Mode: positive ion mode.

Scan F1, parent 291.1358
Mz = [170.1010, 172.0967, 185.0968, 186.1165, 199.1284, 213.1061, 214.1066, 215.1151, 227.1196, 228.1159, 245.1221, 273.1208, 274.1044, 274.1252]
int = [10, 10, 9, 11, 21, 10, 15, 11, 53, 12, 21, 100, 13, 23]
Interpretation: Best ion formula, uncertain: C15H19N2O4+. This scan alone may not settle the call. Retention 142 s.

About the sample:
Source given for the study: animalia
Instrument: maXis
Preparation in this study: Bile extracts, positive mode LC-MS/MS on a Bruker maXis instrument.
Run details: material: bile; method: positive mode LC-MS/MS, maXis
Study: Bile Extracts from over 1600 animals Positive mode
Tags: Bile Acids, Animals, Bile Salts
